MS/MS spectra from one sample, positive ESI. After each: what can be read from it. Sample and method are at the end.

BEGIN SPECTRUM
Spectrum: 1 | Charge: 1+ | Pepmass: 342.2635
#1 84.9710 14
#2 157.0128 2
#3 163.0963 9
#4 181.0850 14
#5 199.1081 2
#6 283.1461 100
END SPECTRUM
Tentative composition C19H36NO4+. This scan alone may not settle the call. Much of the strong signal is not assigned to this ion. It comes off at 3.8 min.

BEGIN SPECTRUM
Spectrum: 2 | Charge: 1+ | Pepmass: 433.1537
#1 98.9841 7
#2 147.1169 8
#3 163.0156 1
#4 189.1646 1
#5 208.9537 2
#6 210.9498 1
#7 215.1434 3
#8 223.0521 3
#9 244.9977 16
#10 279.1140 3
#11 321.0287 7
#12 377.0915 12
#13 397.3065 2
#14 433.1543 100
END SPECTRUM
Mass differences fit C4H8 to 377.0915. Small ions: 147.1169 C11H15+. Formula: undetermined. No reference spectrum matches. It comes off at 4.0 min.

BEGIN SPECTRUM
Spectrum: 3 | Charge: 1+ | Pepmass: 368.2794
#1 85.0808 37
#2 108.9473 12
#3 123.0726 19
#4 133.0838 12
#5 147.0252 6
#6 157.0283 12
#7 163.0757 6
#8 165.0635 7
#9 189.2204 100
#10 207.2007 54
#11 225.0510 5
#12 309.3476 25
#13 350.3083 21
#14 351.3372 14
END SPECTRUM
Tentative composition C21H38NO4+. This scan alone may not settle the call. Much of the strong signal is not assigned to this ion. It comes off at 4.1 min.

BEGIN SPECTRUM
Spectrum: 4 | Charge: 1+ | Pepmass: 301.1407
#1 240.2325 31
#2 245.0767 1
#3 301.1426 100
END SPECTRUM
Tentative composition C16H22NaO4+. This scan alone may not settle the call. It comes off at 4.1 min.

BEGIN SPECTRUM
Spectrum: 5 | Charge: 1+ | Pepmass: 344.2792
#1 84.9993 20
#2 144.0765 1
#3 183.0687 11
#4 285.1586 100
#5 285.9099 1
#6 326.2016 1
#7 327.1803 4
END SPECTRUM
Ion formula C19H38NO4+; adduct and structure open. This scan alone may not settle the call. Much of the strong signal is not assigned to this ion. It comes off at 4.4 min.

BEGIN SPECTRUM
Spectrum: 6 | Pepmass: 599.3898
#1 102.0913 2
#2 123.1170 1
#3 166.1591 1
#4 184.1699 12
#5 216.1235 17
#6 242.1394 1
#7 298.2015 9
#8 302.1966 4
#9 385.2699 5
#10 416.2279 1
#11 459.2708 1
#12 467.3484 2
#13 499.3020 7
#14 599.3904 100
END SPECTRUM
Ranked ion formulas (unconfirmed): C31H55N2O9+ 0.69. Under C31H55N2O9+: main product ions: 499.3020 C25H43N2O8+, 467.3484 C26H47N2O5+, 459.2708 C22H39N2O8+, 385.2699 C20H37N2O5+, 302.1966 C15H28NO5+, 298.2015 C16H28NO4+, 242.1394 C12H20NO4+, 216.1235 C10H18NO4+, 184.1699 C11H22NO+, 123.1170 C9H15+, 102.0913 C5H12NO+. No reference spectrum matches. It comes off at 4.5 min.

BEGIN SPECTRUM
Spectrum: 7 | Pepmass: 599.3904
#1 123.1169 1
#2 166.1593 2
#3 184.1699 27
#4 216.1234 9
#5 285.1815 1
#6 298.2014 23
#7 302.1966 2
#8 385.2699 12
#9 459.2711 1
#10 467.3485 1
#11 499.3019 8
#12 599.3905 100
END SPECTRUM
Small ions: 166.1593 C11H20N+. Ranked ion formulas (unconfirmed): C31H55N2O9+ 0.29. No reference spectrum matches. It comes off at 4.6 min.

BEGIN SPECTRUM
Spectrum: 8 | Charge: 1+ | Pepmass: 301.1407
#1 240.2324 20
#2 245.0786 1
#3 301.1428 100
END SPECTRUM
Ion formula C16H22NaO4+; adduct and structure open. Another ion of the same compound would help confirm this. It comes off at 4.7 min.

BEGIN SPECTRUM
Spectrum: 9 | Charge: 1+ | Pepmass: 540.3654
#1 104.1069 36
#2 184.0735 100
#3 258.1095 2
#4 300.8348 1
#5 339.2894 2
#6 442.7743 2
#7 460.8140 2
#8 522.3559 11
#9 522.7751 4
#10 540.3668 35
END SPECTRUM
C26H55NO8P+; most likely C26H54NO8P as [M+H]+. No structure assigned. Likely class: Glycerophospholipids. It comes off at 4.8 min.
Annotated peaks: m/z 104.1069 C5H14NO+; m/z 184.0735 C5H15NO4P+; m/z 522.3559 C26H53NO7P+ (H2O lost); m/z 540.3668 C26H55NO8P+ precursor

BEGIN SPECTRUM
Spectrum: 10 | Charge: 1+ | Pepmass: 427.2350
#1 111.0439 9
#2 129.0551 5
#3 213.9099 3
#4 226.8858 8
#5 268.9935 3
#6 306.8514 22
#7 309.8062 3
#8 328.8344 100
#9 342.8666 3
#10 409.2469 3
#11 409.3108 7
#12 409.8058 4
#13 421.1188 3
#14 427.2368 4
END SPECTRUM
Small ions: 129.0551 C6H9O3+, 111.0439 C6H7O2+. Formula: undetermined. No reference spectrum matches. It comes off at 4.9 min.

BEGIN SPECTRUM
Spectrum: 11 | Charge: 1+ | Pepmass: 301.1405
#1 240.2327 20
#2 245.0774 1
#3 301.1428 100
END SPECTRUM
Ion formula C16H22NaO4+; adduct and structure open. Another ion of the same compound would help confirm this. It comes off at 5.1 min.

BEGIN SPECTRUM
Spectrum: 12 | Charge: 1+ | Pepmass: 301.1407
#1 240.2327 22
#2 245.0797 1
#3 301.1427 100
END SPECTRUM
Ion formula C16H22NaO4+; adduct and structure open. Another ion of the same compound would help confirm this. It comes off at 5.3 min.

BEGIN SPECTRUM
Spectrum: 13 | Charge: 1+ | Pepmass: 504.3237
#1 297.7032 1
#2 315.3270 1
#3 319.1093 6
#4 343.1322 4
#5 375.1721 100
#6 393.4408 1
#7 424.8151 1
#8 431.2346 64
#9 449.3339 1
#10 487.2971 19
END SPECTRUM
Tentative composition C29H47NO4P+. It comes off at 5.3 min.
Chance of each structure for C29H43O4P [M+NH4]+: CC(C)(C)c1cc2c(c(C(C)(C)C)c1)OP(=O)(O)Oc1c(cc(C(C)(C)C)cc1C(C)(C)C)C2 47%; other 53%
Annotated peaks: m/z 319.1093 C17H20O4P+; m/z 375.1721 C21H28O4P+; m/z 431.2346 C25H36O4P+ (C4H11N lost); m/z 487.2971 C29H44O4P+ (NH3 lost)

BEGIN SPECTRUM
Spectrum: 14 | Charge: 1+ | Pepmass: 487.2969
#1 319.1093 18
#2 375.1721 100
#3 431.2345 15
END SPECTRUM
Tentatively CC(C)(C)c1cc2c(c(C(C)(C)C)c1)OP(=O)(O)Oc1c(cc(C(C)(C)C)cc1C(C)(C)C)C2 (C29H43O4P, [M+H]+). Likely class: Organic phosphoric acids and derivatives. It comes off at 5.3 min.
Chance of each structure for C29H43O4P [M+H]+: CC(C)(C)c1cc2c(c(C(C)(C)C)c1)OP(=O)(O)Oc1c(cc(C(C)(C)C)cc1C(C)(C)C)C2 53%; CC(C)(C)c1ccc2c(C(C)(C)C)c1Cc1c(C(C)(C)C)ccc(c1C(C)(C)C)OP(=O)(O)O2 4%; COP1(=O)Oc2c(cc(C(C)(C)C)cc2C(C)(C)C)-c2cc(C(C)(C)C)cc(C(C)(C)C)c2O1 4%; CC(C)(C)c1cc2c(c(C(C)(C)C)c1)Cc1c(cc(C(C)(C)C)cc1C(C)(C)C)OP(=O)(O)O2 4%; other 35%
Annotated peaks: m/z 319.1093 C17H20O4P+; m/z 375.1721 C21H28O4P+; m/z 431.2345 C25H36O4P+ (C4H8 lost)

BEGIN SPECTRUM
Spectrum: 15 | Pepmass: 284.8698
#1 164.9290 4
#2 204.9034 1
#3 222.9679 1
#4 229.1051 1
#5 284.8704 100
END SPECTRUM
Reads as inorganic or metal-containing ion. It comes off at 5.4 min.

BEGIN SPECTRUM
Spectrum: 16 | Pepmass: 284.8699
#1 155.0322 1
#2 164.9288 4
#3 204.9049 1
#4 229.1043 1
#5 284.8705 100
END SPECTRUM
Reads as inorganic or metal-containing ion. This scan alone may not settle the call. It comes off at 5.6 min.

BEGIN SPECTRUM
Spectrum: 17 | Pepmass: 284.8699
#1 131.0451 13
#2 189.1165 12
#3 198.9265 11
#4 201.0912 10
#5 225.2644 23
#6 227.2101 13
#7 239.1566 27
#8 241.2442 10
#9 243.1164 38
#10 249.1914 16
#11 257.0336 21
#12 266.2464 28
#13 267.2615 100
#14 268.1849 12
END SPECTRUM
Reads as inorganic or metal-containing ion. This scan alone may not settle the call. It comes off at 5.6 min.

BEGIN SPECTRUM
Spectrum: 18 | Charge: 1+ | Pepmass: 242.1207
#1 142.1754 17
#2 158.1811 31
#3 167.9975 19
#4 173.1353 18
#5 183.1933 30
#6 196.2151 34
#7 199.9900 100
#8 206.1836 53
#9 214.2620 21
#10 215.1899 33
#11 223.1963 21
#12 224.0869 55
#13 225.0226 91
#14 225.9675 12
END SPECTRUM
Tentative composition C12H20NO2S+. This scan alone may not settle the call. Much of the strong signal is not assigned to this ion. It comes off at 5.6 min.

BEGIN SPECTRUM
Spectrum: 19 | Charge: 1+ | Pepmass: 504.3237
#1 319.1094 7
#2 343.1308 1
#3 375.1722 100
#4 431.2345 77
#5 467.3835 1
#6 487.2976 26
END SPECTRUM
Tentative composition C29H47NO4P+. It comes off at 5.7 min.
Chance of each structure for C29H43O4P [M+NH4]+: CC(C)(C)c1cc2c(c(C(C)(C)C)c1)OP(=O)(O)Oc1c(cc(C(C)(C)C)cc1C(C)(C)C)C2 47%; other 53%
Annotated peaks: m/z 319.1094 C17H20O4P+; m/z 375.1722 C21H28O4P+; m/z 431.2345 C25H36O4P+ (C4H11N lost); m/z 487.2976 C29H44O4P+ (NH3 lost)

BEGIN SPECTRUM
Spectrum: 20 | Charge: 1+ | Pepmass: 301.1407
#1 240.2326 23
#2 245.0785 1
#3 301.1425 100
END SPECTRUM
Tentative composition C16H22NaO4+. This scan alone may not settle the call. It comes off at 5.7 min.

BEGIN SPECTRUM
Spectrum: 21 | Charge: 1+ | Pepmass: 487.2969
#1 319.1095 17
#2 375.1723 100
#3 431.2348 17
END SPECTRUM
Tentatively CC(C)(C)c1cc2c(c(C(C)(C)C)c1)OP(=O)(O)Oc1c(cc(C(C)(C)C)cc1C(C)(C)C)C2 (C29H43O4P, [M+H]+). Likely class: Organic phosphoric acids and derivatives. It comes off at 5.8 min.
Chance of each structure for C29H43O4P [M+H]+: CC(C)(C)c1cc2c(c(C(C)(C)C)c1)OP(=O)(O)Oc1c(cc(C(C)(C)C)cc1C(C)(C)C)C2 53%; CC(C)(C)c1ccc2c(C(C)(C)C)c1Cc1c(C(C)(C)C)ccc(c1C(C)(C)C)OP(=O)(O)O2 4%; COP1(=O)Oc2c(cc(C(C)(C)C)cc2C(C)(C)C)-c2cc(C(C)(C)C)cc(C(C)(C)C)c2O1 4%; CC(C)(C)c1cc2c(c(C(C)(C)C)c1)Cc1c(cc(C(C)(C)C)cc1C(C)(C)C)OP(=O)(O)O2 4%; other 35%
Annotated peaks: m/z 319.1095 C17H20O4P+; m/z 375.1723 C21H28O4P+; m/z 431.2348 C25H36O4P+ (C4H8 lost)

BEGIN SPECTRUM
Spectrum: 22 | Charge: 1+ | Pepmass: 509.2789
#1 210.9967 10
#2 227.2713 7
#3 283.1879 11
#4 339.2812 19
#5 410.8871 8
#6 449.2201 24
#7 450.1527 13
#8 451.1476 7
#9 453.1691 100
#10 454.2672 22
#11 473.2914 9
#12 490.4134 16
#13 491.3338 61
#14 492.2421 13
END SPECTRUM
Ion formula C29H43NaO4P+; adduct and structure open. Another ion of the same compound would help confirm this. Much of the strong signal is not assigned to this ion. It comes off at 5.9 min.

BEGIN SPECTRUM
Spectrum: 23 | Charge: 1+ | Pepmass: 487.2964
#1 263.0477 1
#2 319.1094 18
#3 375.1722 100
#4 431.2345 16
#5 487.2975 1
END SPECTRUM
Tentatively CC(C)(C)c1cc2c(c(C(C)(C)C)c1)OP(=O)(O)Oc1c(cc(C(C)(C)C)cc1C(C)(C)C)C2 (C29H43O4P, [M+H]+). Likely class: Organic phosphoric acids and derivatives. It comes off at 5.9 min.
Chance of each structure for C29H43O4P [M+H]+: CC(C)(C)c1cc2c(c(C(C)(C)C)c1)OP(=O)(O)Oc1c(cc(C(C)(C)C)cc1C(C)(C)C)C2 54%; CC(C)(C)c1ccc2c(C(C)(C)C)c1Cc1c(C(C)(C)C)ccc(c1C(C)(C)C)OP(=O)(O)O2 4%; COP1(=O)Oc2c(cc(C(C)(C)C)cc2C(C)(C)C)-c2cc(C(C)(C)C)cc(C(C)(C)C)c2O1 4%; CC(C)(C)c1cc2c(c(C(C)(C)C)c1)Cc1c(cc(C(C)(C)C)cc1C(C)(C)C)OP(=O)(O)O2 4%; other 34%
Annotated peaks: m/z 319.1094 C17H20O4P+; m/z 375.1722 C21H28O4P+; m/z 431.2345 C25H36O4P+ (C4H8 lost); m/z 487.2975 C29H44O4P+ precursor

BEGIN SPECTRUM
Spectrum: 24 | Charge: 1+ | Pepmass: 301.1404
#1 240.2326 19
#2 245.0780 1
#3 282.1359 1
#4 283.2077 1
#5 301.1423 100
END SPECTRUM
Tentative composition C16H22NaO4+. It comes off at 6.0 min.

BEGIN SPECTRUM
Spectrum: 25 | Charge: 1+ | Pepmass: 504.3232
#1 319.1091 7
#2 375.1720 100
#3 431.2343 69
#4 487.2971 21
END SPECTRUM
Tentative composition C29H47NO4P+. It comes off at 6.0 min.
Chance of each structure for C29H43O4P [M+NH4]+: CC(C)(C)c1cc2c(c(C(C)(C)C)c1)OP(=O)(O)Oc1c(cc(C(C)(C)C)cc1C(C)(C)C)C2 47%; other 53%
Annotated peaks: m/z 319.1091 C17H20O4P+; m/z 375.1720 C21H28O4P+; m/z 431.2343 C25H36O4P+ (C4H11N lost); m/z 487.2971 C29H44O4P+ (NH3 lost)

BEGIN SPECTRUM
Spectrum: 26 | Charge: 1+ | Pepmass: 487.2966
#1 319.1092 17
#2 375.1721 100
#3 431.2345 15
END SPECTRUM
Tentatively CC(C)(C)c1cc2c(c(C(C)(C)C)c1)OP(=O)(O)Oc1c(cc(C(C)(C)C)cc1C(C)(C)C)C2 (C29H43O4P, [M+H]+). Likely class: Organic phosphoric acids and derivatives. It comes off at 6.1 min.
Chance of each structure for C29H43O4P [M+H]+: CC(C)(C)c1cc2c(c(C(C)(C)C)c1)OP(=O)(O)Oc1c(cc(C(C)(C)C)cc1C(C)(C)C)C2 53%; CC(C)(C)c1ccc2c(C(C)(C)C)c1Cc1c(C(C)(C)C)ccc(c1C(C)(C)C)OP(=O)(O)O2 4%; COP1(=O)Oc2c(cc(C(C)(C)C)cc2C(C)(C)C)-c2cc(C(C)(C)C)cc(C(C)(C)C)c2O1 4%; CC(C)(C)c1cc2c(c(C(C)(C)C)c1)Cc1c(cc(C(C)(C)C)cc1C(C)(C)C)OP(=O)(O)O2 4%; other 35%
Annotated peaks: m/z 319.1092 C17H20O4P+; m/z 375.1721 C21H28O4P+; m/z 431.2345 C25H36O4P+ (C4H8 lost)

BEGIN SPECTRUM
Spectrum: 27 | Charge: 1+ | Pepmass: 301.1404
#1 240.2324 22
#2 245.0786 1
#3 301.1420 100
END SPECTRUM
Ion formula C16H22NaO4+; adduct and structure open. Another ion of the same compound would help confirm this. It comes off at 6.1 min.

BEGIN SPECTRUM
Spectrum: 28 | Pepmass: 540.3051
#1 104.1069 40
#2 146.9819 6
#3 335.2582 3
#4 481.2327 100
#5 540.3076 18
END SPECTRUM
C26H48NNaO7P+; most likely C26H48NO7P as [M+Na]+. No structure assigned. Likely class: Glycerophospholipids. It comes off at 6.1 min.
Annotated peaks: m/z 104.1069 C5H14NO+; m/z 146.9819 C2H5NaO4P+; m/z 481.2327 C23H39NaO7P+ (C3H9N lost); m/z 540.3076 C26H48NNaO7P+ precursor

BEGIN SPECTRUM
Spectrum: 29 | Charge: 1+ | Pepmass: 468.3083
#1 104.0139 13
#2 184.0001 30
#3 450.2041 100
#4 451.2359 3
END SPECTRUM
Ion formula C22H47NO7P+; adduct and structure open. This scan alone may not settle the call. Much of the strong signal is not assigned to this ion. It comes off at 6.4 min.

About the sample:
Mass spectrometer: LTQ Velos ETD
Study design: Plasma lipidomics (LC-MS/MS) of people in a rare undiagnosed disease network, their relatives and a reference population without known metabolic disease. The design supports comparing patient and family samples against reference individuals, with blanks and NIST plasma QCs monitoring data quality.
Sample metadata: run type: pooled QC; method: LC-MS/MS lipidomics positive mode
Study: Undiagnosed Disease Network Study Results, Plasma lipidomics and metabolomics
